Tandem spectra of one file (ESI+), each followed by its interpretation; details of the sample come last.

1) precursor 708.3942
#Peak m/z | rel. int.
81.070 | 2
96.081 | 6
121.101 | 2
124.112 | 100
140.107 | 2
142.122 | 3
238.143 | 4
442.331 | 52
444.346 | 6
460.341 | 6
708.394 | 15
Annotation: Tentative composition C37H58NO12+. RT 5.4 min.
Fragment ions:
m/z 96.081 C6H10N+
m/z 124.112 C8H14N+
m/z 238.143 C13H20NO3+
m/z 442.331 C28H44NO3+
m/z 444.346 C28H46NO3+
m/z 460.341 C28H46NO4+
m/z 708.394 C37H58NO12+ precursor

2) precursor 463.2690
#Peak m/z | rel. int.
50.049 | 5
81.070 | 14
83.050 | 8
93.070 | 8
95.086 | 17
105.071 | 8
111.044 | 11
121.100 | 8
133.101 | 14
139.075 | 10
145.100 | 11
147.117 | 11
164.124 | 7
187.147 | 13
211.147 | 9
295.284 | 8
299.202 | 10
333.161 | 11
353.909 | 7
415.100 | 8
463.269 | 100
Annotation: Tentative composition C26H39O7+. RT 5.9 min.
Fragment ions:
m/z 81.070 C6H9+
m/z 83.050 C5H7O+
m/z 93.070 C7H9+
m/z 95.086 C7H11+
m/z 105.071 C8H9+
m/z 111.044 C6H7O2+
m/z 121.100 C9H13+
m/z 133.101 C10H13+
m/z 139.075 C8H11O2+
m/z 145.100 C11H13+
m/z 147.117 C11H15+
m/z 187.147 C14H19+
m/z 211.147 C16H19+
m/z 463.269 C26H39O7+ precursor
Possible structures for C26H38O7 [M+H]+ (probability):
C=C1CCC2C(C)(COC(C)=O)C(OC(C)=O)CCC2(C)C1CC=C1C(=O)OCC1OCC, p=0.13
CC(CCC(=O)O)C1CCC2C3C(OC=O)CC4CC(=O)CCC4(C)C3CC(OC=O)C12C, p=0.08
CC(C=CC1=C(C)CCCC1(C)C)=CC=CC(C)=CCOC(=O)C(=O)C(O)C(O)C(O)CO, p=0.06
other, p=0.73

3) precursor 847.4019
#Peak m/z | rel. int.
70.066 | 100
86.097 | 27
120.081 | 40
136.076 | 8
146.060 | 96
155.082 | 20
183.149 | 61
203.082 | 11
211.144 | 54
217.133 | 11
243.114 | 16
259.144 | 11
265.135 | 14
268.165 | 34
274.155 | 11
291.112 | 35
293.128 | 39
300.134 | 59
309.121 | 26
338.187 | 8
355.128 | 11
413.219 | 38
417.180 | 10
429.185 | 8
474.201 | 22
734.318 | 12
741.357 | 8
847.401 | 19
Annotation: Tentative composition C47H55N6O9+. RT 5.9 min.
Fragment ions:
m/z 70.066 C4H8N+
m/z 86.097 C5H12N+
m/z 120.081 C8H10N+
m/z 136.076 C8H10NO+
m/z 146.060 C9H8NO+
m/z 155.082 C7H11N2O2+
m/z 183.149 C10H19N2O+
m/z 203.082 C11H11N2O2+
m/z 211.144 C11H19N2O2+
m/z 217.133 C13H17N2O+
m/z 259.144 C15H19N2O2+
m/z 268.165 C13H22N3O3+
m/z 274.155 C15H20N3O2+
m/z 293.128 C18H17N2O2+
m/z 300.134 C16H18N3O3+
m/z 338.187 C20H24N3O2+
m/z 355.128 C19H19N2O5+
m/z 734.318 C41H44N5O8+
m/z 847.401 C47H55N6O9+ precursor

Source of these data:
Organism: Capsicum annuum
Acquired on: Orbitrap Fusion
Material: stem
Setting: botanical garden, adult live plants
Dataset: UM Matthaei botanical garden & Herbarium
